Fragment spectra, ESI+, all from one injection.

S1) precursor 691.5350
VS [>70%]:
691.538 [C37H76N2O7P+ (precursor)]
S [30-70%]:
184.073 [C5H15NO4P+]
W [<10%]:
631.397, 631.322, 593.492, 185.076
Which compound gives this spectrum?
Probably SM 32:1;O3, C37H75N2O7P, as [M+H]+. A better scan would help confirm this. (p = 0.77). Retention time: 4.8 min.

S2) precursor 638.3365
VS [>70%]:
621.310 [C33H51O7P2+ (NH3 lost)]
S [30-70%]:
565.248 [C29H43O7P2+ (C4H11N lost)], 509.185 [C25H35O7P2+]
M [10-30%]:
638.337 [C33H54NO7P2+ (precursor)], 453.123 [C21H27O7P2+], 335.178
W [<10%]:
279.115, 271.207 [C19H27O+], 223.053 [C11H12O3P+], 397.061, 215.144
What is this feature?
Tentative composition C33H54NO7P2+. (p = 0.59). Retention time: 4.6 min.
Structure candidates for C33H50O7P2 [M+NH4]+, most likely first: CC(C)(C)c1ccc(OP2OCC3(CO2)COP(=O)(Oc2ccc(C(C)(C)C)cc2C(C)(C)C)OC3)c(C(C)(C)C)c1 0.39; not listed 0.61

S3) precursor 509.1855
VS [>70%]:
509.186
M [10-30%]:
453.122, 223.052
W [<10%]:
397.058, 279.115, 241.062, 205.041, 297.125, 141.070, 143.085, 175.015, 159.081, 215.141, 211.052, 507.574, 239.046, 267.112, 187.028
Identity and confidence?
Reads as metal adduct ion. (p = 0.66). Retention time: 4.7 min.

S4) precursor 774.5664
VS [>70%]:
774.562 [C42H81NO9P+ (precursor)], 756.552 [C42H79NO8P+ (H2O lost)]
M [10-30%]:
184.073 [C5H15NO4P+]
What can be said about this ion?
Probably PC 34:2;O, C42H80NO9P, as [M+H]+. (p = 0.75). Retention time: 4.3 min.

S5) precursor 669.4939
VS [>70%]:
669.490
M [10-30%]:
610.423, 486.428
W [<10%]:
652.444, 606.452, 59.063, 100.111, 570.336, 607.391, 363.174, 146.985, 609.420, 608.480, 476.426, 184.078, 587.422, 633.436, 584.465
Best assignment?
Losses from the precursor: C3H9N to 610.423. Fragments with one fitting formula: 100.111 C6H14N+. Retention time: 4.3 min.

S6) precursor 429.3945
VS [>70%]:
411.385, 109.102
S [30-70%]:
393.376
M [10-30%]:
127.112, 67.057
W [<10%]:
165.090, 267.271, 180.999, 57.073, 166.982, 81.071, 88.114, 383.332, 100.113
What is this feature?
Tentative composition C26H53O4+. Another ion of the same compound would help confirm this. Retention time: 4.5 min.

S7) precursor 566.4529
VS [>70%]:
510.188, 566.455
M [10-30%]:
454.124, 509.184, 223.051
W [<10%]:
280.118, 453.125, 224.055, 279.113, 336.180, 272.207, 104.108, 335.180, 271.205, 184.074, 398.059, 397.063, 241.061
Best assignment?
Tentative composition C30H65NO6P+. Retention time: 4.7 min.

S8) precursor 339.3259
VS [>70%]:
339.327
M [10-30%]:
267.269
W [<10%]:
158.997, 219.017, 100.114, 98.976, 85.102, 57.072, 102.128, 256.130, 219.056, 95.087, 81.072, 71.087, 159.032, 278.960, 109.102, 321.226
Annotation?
Fragments with one fitting formula: 109.102 C8H13+, 102.128 C6H16N+. Retention time: 4.8 min.

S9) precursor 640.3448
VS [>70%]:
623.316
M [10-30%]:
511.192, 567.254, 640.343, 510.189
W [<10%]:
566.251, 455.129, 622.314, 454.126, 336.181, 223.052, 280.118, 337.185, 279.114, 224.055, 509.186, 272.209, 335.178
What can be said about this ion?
No annotation. Retention time: 4.6 min.

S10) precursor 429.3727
VS [>70%]:
165.090 [C10H13O2+]
S [30-70%]:
429.375 [C29H49O2+ (precursor)]
M [10-30%]:
101.116, 271.166
W [<10%]:
88.112, 102.131, 137.094, 205.120
What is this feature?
Tentative composition C29H49O2+. (p = 0.72). Retention time: 5.0 min.

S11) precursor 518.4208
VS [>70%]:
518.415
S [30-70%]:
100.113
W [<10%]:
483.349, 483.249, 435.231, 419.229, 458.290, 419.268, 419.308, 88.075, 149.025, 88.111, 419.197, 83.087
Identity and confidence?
Fragments with one fitting formula: 100.113 C6H14N+. Ranked ion formulas (unconfirmed): C32H56NO4+ 0.11. Retention time: 4.3 min.

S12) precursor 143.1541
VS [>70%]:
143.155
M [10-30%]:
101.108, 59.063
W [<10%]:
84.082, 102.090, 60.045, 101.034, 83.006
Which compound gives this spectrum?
Likely formula C8H18N2 ([M+H]+, ion C8H19N2+). Retention time: 4.9 min.

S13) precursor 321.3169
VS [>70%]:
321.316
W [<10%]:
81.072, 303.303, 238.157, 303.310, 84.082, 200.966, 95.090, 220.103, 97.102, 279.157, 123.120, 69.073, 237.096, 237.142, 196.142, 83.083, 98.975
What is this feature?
Fragments with one fitting formula: 97.102 C7H13+, 84.082 C5H10N+. Commonly read as 84.082 (lysine or pipecolate immonium), though other structures fit. Retention time: 4.4 min.

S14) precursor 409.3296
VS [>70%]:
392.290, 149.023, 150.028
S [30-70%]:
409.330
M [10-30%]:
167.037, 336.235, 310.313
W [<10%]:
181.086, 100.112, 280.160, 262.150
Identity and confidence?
Tentative composition C25H45O4+. A better scan would help confirm this. Retention time: 4.9 min.

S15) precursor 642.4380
VS [>70%]:
625.408 [C38H57O7+ (NH3 lost)]
S [30-70%]:
642.438 [C38H60NO7+ (precursor)]
M [10-30%]:
105.071
W [<10%]:
625.323, 385.295 [C22H41O5+], 505.345, 607.388, 519.309, 491.344
Which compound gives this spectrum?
Tentative composition C38H60NO7+. (p = 0.51). Retention time: 4.9 min.
Structure candidates for C38H56O7 [M+NH4]+, most likely first: CCCCCCCCCCCCCCCC(=O)OCC(O)C1OC(c2ccc(C)cc2)OC2COC(c3ccc(C)cc3)OC21 (in silico) 0.10; not listed 0.90

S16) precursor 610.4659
VS [>70%]:
431.390 [C29H51O2+]
S [30-70%]:
610.469 [C35H64NO7+ (precursor)], 165.091 [C10H13O2+]
W [<10%]:
550.318, 180.087
Which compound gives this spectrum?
[M+NH4]+ of C35H60O7; a weak lead is Cc1c(C)c2c(c(C)c1OC1OC(CO)C(O)C(O)C1O)CCC(C)(CCCC(C)CCCC(C)CCCC(C)C)O2 or something close to it. (p = 0.68). Retention time: 4.9 min.
Structure candidates for C35H60O7 [M+NH4]+, most likely first: Cc1c(C)c2c(c(C)c1OC1OC(CO)C(O)C(O)C1O)CCC(C)(CCCC(C)CCCC(C)CCCC(C)C)O2 0.68; Cc1c(C)c2c(c(C)c1OC1OC(C(O)CO)C(O)C1O)CCC(C)(CCCC(C)CCCC(C)CCCC(C)C)O2 0.05; not listed 0.27

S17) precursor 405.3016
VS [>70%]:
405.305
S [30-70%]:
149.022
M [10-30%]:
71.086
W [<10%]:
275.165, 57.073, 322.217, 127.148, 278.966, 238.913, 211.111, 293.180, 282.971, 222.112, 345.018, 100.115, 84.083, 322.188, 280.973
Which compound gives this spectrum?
Fragments with one fitting formula: 127.148 C9H19+, 71.086 C5H11+. Retention time: 4.3 min.

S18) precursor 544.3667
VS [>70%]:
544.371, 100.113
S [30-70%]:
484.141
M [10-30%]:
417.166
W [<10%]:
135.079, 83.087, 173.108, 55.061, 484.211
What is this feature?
Fragments with one fitting formula: 100.113 C6H14N+, 83.087 C6H11+. Retention time: 4.5 min.

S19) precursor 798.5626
VS [>70%]:
798.565 [C44H81NO9P+ (precursor)]
S [30-70%]:
780.553 [C44H79NO8P+ (H2O lost)]
M [10-30%]:
184.073 [C5H15NO4P+]
W [<10%]:
178.156
Best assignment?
Likely formula C44H80NO9P ([M+H]+, ion C44H81NO9P+). (p = 0.88). Retention time: 4.7 min.

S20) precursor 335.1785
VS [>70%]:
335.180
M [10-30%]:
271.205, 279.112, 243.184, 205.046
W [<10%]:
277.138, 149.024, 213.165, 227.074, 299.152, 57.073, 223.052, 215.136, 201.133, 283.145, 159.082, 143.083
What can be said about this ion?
Tentative composition C19H28O3P+. Possibly formed in the source. Retention time: 4.6 min.

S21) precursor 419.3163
VS [>70%]:
419.315 [C26H43O4+ (precursor)], 149.023 [C8H5O3+]
M [10-30%]:
275.164 [C17H23O3+], 71.087, 127.148 [C9H19+], 85.102
W [<10%]:
293.174 [C17H25O4+], 57.072, 167.034, 121.028
Best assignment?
[M+H]+ of C26H42O4; probably Diisononyl phthalate, CC(C)CCCCCCOC(=O)c1ccccc1C(=O)OCCCCCCC(C)C or a near isomer. Likely class: Benzene and substituted derivatives. (p = 0.76). Retention time: 4.8 min.
Structure candidates for C26H42O4 [M+H]+, most likely first: Diisononyl phthalate, CC(C)CCCCCCOC(=O)c1ccccc1C(=O)OCCCCCCC(C)C 0.76; Bis(3,5,5-trimethylhexyl) phthalate, CC(CCOC(=O)c1ccccc1C(=O)OCCC(C)CC(C)(C)C)CC(C)(C)C 0.08; not listed 0.16

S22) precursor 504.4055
VS [>70%]:
504.404 [C31H54NO4+ (precursor)]
S [30-70%]:
100.113 [C6H14N+]
W [<10%]:
83.086 [C6H11+], 391.290, 384.249, 405.295, 337.250, 149.025, 421.212, 421.228, 88.076, 487.225, 405.224, 147.067, 421.255, 266.195
Which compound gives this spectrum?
Tentative composition C31H54NO4+. (p = 0.73). Retention time: 4.3 min.

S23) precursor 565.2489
VS [>70%]:
565.248 [C29H43O7P2+ (precursor)], 509.185 [C25H35O7P2+ (C4H8 lost)]
M [10-30%]:
453.122 [C21H27O7P2+], 223.052 [C11H12O3P+], 279.115 [C15H20O3P+]
W [<10%]:
335.176, 271.205 [C19H27O+], 397.060 [C17H19O7P2+], 215.143 [C15H19O+], 297.126, 205.043, 241.062, 159.081
What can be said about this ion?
Tentative composition C29H43O7P2+. (p = 0.58). Retention time: 4.7 min.

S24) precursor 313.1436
VS [>70%]:
149.023 [C8H5O3+], 91.055 [C7H7+]
S [30-70%]:
313.146 [C19H21O4+ (precursor)], 205.087 [C12H13O3+]
W [<10%]:
128.952, 271.151, 91.079
Identity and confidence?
[M+H]+ of C19H20O4; probably Benzyl butyl phthalate, CCCCOC(=O)c1ccccc1C(=O)OCc1ccccc1 or a near isomer. A better scan would help confirm this. (p = 0.80). Retention time: 4.9 min.
Structure candidates for C19H20O4 [M+H]+, most likely first: Benzyl butyl phthalate, CCCCOC(=O)c1ccccc1C(=O)OCc1ccccc1 0.80; not listed 0.20

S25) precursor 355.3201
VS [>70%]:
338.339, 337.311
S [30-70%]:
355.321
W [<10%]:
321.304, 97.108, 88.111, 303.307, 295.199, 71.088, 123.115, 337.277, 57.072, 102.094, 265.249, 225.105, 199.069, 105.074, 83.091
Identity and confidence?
Tentative composition C22H43O3+. A better scan would help confirm this. Retention time: 4.6 min.

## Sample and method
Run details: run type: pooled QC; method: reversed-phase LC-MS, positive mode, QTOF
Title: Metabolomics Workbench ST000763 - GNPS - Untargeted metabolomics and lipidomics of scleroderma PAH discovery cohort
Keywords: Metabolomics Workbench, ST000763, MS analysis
